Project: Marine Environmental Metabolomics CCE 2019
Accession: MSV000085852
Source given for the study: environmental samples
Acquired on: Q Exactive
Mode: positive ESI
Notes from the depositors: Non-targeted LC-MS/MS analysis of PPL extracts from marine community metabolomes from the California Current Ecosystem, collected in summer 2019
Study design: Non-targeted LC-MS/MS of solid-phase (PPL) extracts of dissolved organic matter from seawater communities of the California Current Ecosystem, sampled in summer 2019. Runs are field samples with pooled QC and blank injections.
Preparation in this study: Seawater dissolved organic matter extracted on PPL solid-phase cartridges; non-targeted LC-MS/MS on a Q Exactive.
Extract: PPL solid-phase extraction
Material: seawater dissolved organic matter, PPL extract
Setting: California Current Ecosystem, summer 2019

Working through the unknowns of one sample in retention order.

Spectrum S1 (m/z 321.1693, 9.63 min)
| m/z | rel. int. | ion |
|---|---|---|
| 321.1694 | 48 | precursor |
| 303.1956 | 100 |  |
| 303.1595 | 48 | C18H23O4+ loss of H2O |
| 285.1848 | 49 |  |
| 285.1484 | 34 | C18H21O3+ loss of 2 H2O |
| 275.2009 | 48 |  |
| 275.1649 | 28 | C17H23O3+ loss of CH2O2 |
| 257.1900 | 32 |  |
| 225.1280 | 27 | C16H17O+ loss of C2H8O4 |
| 215.1430 | 28 | C15H19O+ |
| 201.1280 | 28 | C14H17O+ |
| 197.1328 | 25 | C15H17+ |
| 187.1479 | 22 | C14H19+ |
| 187.1116 | 22 | C13H15O+ |
| 175.1120 | 25 | C12H15O+ |
| 173.1323 | 34 | C13H17+ |
| 173.0966 | 23 |  |
| 171.1167 | 32 | C13H15+ |
| 161.0964 | 22 | C11H13O+ |
| 159.1171 | 42 | C12H15+ |
| 157.1010 | 26 |  |
| 147.1169 | 41 | C11H15+ |
| 147.0804 | 23 | C10H11O+ |
| 145.1009 | 30 |  |
| 135.0807 | 31 | C9H11O+ |
| 133.1012 | 43 | C10H13+ |
| 123.0811 | 35 | C8H11O+ |
| 121.1016 | 40 | C9H13+ |
| 119.0858 | 55 | C9H11+ |
| 109.1014 | 30 | C8H13+ |
| 109.0653 | 24 | C7H9O+ |
| 107.0860 | 42 | C8H11+ |
| 105.0705 | 25 | C8H9+ |
| 95.0861 | 47 | C7H11+ |
| 93.0704 | 31 | C7H9+ |
| 81.0704 | 31 | C6H9+ |
Assignment: Ion C18H25O5+, likely [M+H]+ of C18H24O5; structure open.

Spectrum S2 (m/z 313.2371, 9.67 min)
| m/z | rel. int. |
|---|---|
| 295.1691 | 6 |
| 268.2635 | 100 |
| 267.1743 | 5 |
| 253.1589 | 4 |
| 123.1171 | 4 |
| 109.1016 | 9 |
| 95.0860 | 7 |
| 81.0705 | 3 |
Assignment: The ion is C18H33O4+. A better scan would help confirm this. Much of the strong signal is not assigned to this ion.

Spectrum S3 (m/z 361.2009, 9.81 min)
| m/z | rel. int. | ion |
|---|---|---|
| 361.1995 | 100 | precursor |
| 344.1941 | 21 |  |
| 343.2281 | 29 |  |
| 343.1898 | 53 |  |
| 329.1750 | 25 | C20H25O4+ loss of CH4O |
| 325.1795 | 50 | C21H25O3+ loss of 2 H2O |
| 315.1958 | 27 | C20H27O3+ loss of CH2O2 |
| 301.1808 | 23 | C19H25O3+ loss of C2H4O2 |
| 297.1850 | 30 | C20H25O2+ loss of CH2O2 + H2O |
| 283.1688 | 30 |  |
| 255.1384 | 20 | C17H19O2+ |
| 199.1485 | 27 | C15H19+ |
| 189.0917 | 20 | C12H13O2+ |
| 185.1326 | 25 | C14H17+ |
| 183.1170 | 21 | C14H15+ |
| 173.0963 | 23 |  |
| 171.1173 | 27 | C13H15+ |
| 161.0963 | 27 | C11H13O+ |
| 159.1172 | 23 | C12H15+ |
| 157.1013 | 36 |  |
| 145.1013 | 45 |  |
| 135.0807 | 22 | C9H11O+ |
| 133.1011 | 28 | C10H13+ |
| 123.1172 | 25 | C9H15+ |
| 123.0810 | 24 | C8H11O+ |
| 121.1017 | 39 | C9H13+ |
| 119.0856 | 43 | C9H11+ |
| 109.1016 | 36 | C8H13+ |
| 109.0650 | 30 | C7H9O+ |
| 107.0859 | 42 | C8H11+ |
| 105.0702 | 26 | C8H9+ |
| 104.9684 | 21 |  |
| 95.0859 | 36 | C7H11+ |
| 93.0702 | 33 | C7H9+ |
| 83.0497 | 22 | C5H7O+ |
| 81.0704 | 21 | C6H9+ |
Assignment: Ion C21H29O5+, likely [M+H]+ of C21H28O5; structure open.

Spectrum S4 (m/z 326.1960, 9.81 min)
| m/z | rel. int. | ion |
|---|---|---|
| 309.2072 | 14 |  |
| 309.1474 | 33 |  |
| 291.1957 | 77 |  |
| 273.1854 | 17 |  |
| 263.2013 | 9 |  |
| 263.1649 | 12 | C16H23O3+ loss of CH5NO2 |
| 251.1644 | 17 | C15H23O3+ loss of C2H5NO2 |
| 249.1844 | 30 |  |
| 247.2050 | 9 |  |
| 225.1124 | 15 | C12H17O4+ |
| 215.1434 | 14 | C15H19O+ |
| 207.1015 | 46 | C12H15O3+ |
| 189.0917 | 9 |  |
| 179.1066 | 26 | C11H15O2+ |
| 175.1117 | 11 | C12H15O+ |
| 173.1323 | 9 | C13H17+ |
| 165.0910 | 100 | C10H13O2+ |
| 153.0909 | 10 | C9H13O2+ |
| 149.1327 | 23 | C11H17+ |
| 147.1168 | 14 | C11H15+ |
| 147.0804 | 11 | C10H11O+ |
| 145.1012 | 12 |  |
| 135.1168 | 9 | C10H15+ |
| 133.1015 | 19 | C10H13+ |
| 125.0963 | 13 | C8H13O+ |
| 123.0806 | 15 | C8H11O+ |
| 121.1015 | 12 | C9H13+ |
| 119.0859 | 20 | C9H11+ |
| 111.0806 | 10 | C7H11O+ |
| 109.1015 | 14 | C8H13+ |
| 107.0863 | 11 | C8H11+ |
| 105.0702 | 14 | C8H9+ |
| 95.0859 | 15 | C7H11+ |
| 95.0496 | 10 | C6H7O+ |
| 93.0704 | 15 | C7H9+ |
| 81.0703 | 10 | C6H9+ |
Assignment: Ion C17H28NO5+, likely [M+NH4]+ of C17H24O5; structure open.

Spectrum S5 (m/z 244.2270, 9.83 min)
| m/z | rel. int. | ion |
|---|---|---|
| 244.2269 | 82 | precursor |
| 227.2006 | 100 | C14H27O2+ loss of NH3 |
| 226.2165 | 30 | C14H28NO+ loss of H2O |
| 208.1413 | 4 |  |
| 198.1355 | 6 |  |
| 183.1742 | 7 | C12H23O+ loss of C2H7NO |
| 123.1169 | 6 | C9H15+ |
| 109.1016 | 20 | C8H13+ |
| 97.1017 | 5 | C7H13+ |
| 95.0861 | 34 | C7H11+ |
| 85.1018 | 16 | C6H13+ |
| 83.0859 | 9 | C6H11+ |
| 81.0704 | 11 | C6H9+ |
Assignment: [M+H]+ of C14H29NO2; a weak lead is N-lauroylethanolamine, CCCCCCCCCCCC(=O)NCCO or something close to it. Likely class: Organonitrogen compounds.
Ranked candidates for C14H29NO2 [M+H]+: N-lauroylethanolamine, CCCCCCCCCCCC(=O)NCCO, p=51% | N-(3-hydroxypropyl)undecanamide, CCCCCCCCCCC(=O)NCCCO, p=11% | 2-aminoethyl dodecanoate, CCCCCCCCCCCC(=O)OCCN, p=5% | other, p=33%

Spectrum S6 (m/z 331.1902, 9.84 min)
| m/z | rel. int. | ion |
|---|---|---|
| 331.1898 | 100 | precursor |
| 313.1794 | 47 |  |
| 313.1426 | 15 |  |
| 295.1688 | 15 |  |
| 285.1847 | 39 | C19H25O2+ loss of CH2O2 |
| 271.1688 | 23 |  |
| 267.1743 | 16 | C19H23O+ loss of CH2O2 + H2O |
| 253.1586 | 12 | C18H21O+ loss of C2H6O3 |
| 247.1326 | 21 | C15H19O3+ loss of C5H8O |
| 239.1793 | 13 | C18H23+ loss of C2H4O4 |
| 239.1431 | 20 | C17H19O+ loss of C3H8O3 |
| 229.1224 | 14 | C15H17O2+ |
| 225.1638 | 13 | C17H21+ |
| 225.1282 | 12 | C16H17O+ |
| 211.1485 | 13 | C16H19+ |
| 211.1119 | 12 | C15H15O+ |
| 197.1323 | 18 | C15H17+ |
| 187.1119 | 20 | C13H15O+ |
| 185.1322 | 14 | C14H17+ |
| 183.1171 | 13 | C14H15+ |
| 175.1119 | 11 | C12H15O+ |
| 173.1328 | 13 | C13H17+ |
| 171.1166 | 18 | C13H15+ |
| 169.1015 | 12 | C13H13+ |
| 159.1168 | 18 | C12H15+ |
| 157.1013 | 19 |  |
| 147.1171 | 11 | C11H15+ |
| 145.1013 | 14 |  |
| 133.1012 | 18 | C10H13+ |
| 121.1014 | 15 | C9H13+ |
| 119.0856 | 18 | C9H11+ |
| 109.1013 | 11 | C8H13+ |
| 109.0652 | 14 | C7H9O+ |
| 107.0858 | 16 | C8H11+ |
| 95.0861 | 17 | C7H11+ |
| 81.0704 | 14 | C6H9+ |
Assignment: The ion is C20H27O4+.

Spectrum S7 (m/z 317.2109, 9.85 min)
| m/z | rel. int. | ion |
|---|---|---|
| 317.2105 | 100 | precursor |
| 299.2000 | 57 |  |
| 299.1638 | 43 |  |
| 285.1479 | 38 |  |
| 271.2050 | 29 |  |
| 271.1689 | 60 |  |
| 257.1909 | 19 | C18H25O+ loss of C2H4O2 |
| 257.1535 | 25 | C17H21O2+ loss of C3H8O |
| 243.1742 | 54 | C17H23O+ loss of C3H6O2 |
| 243.1385 | 20 | C16H19O2+ loss of C4H10O |
| 239.1436 | 17 | C17H19O+ loss of C3H10O2 |
| 229.1211 | 22 |  |
| 215.1431 | 18 | C15H19O+ |
| 211.1482 | 24 | C16H19+ |
| 197.1323 | 19 | C15H17+ |
| 187.1124 | 18 | C13H15O+ |
| 185.1329 | 21 | C14H17+ |
| 183.1163 | 22 |  |
| 173.1323 | 24 | C13H17+ |
| 173.0965 | 18 |  |
| 171.1170 | 19 | C13H15+ |
| 159.1171 | 23 | C12H15+ |
| 157.1010 | 26 |  |
| 145.1012 | 26 |  |
| 135.0807 | 22 | C9H11O+ |
| 133.1012 | 29 | C10H13+ |
| 121.1014 | 24 | C9H13+ |
| 119.0857 | 25 | C9H11+ |
| 109.1015 | 22 | C8H13+ |
| 107.0849 | 22 |  |
| 106.0867 | 32 |  |
| 105.0702 | 24 | C8H9+ |
| 95.0860 | 28 | C7H11+ |
| 93.0703 | 17 | C7H9+ |
| 88.0762 | 41 |  |
| 81.0706 | 21 | C6H9+ |
Assignment: The ion is C20H29O3+.

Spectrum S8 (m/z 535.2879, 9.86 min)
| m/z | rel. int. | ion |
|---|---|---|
| 535.2897 | 100 | precursor |
| 229.1224 | 7 | C15H17O2+ |
| 213.1282 | 10 | C15H17O+ |
| 211.1115 | 8 | C15H15O+ |
| 191.1056 | 7 | C10H16NaO2+ |
| 189.1278 | 11 | C13H17O+ |
| 187.1115 | 7 | C13H15O+ |
| 185.1328 | 9 | C14H17+ |
| 177.0910 | 8 | C11H13O2+ |
| 175.1127 | 7 | C12H15O+ |
| 171.1170 | 9 | C13H15+ |
| 161.0964 | 13 | C11H13O+ |
| 159.1176 | 12 | C12H15+ |
| 159.0807 | 13 | C11H11O+ |
| 157.1013 | 11 |  |
| 149.0959 | 8 | C10H13O+ |
| 147.1169 | 10 | C11H15+ |
| 147.0810 | 8 | C10H11O+ |
| 145.1012 | 13 |  |
| 143.0863 | 7 | C11H11+ |
| 137.0964 | 11 | C9H13O+ |
| 135.0809 | 10 | C9H11O+ |
| 133.1014 | 17 | C10H13+ |
| 123.1170 | 10 | C9H15+ |
| 123.0806 | 10 | C8H11O+ |
| 121.1016 | 17 | C9H13+ |
| 121.0656 | 7 | C8H9O+ |
| 119.0860 | 10 | C9H11+ |
| 109.1017 | 19 | C8H13+ |
| 109.0651 | 14 | C7H9O+ |
| 107.0859 | 17 | C8H11+ |
| 105.0703 | 9 | C8H9+ |
| 95.0860 | 16 | C7H11+ |
| 95.0496 | 13 | C6H7O+ |
| 93.0704 | 9 | C7H9+ |
| 81.0705 | 17 | C6H9+ |
Assignment: Ion C27H44NaO9+, likely [M+Na]+ of C27H44O9; structure open. This ion alone may not settle the call.
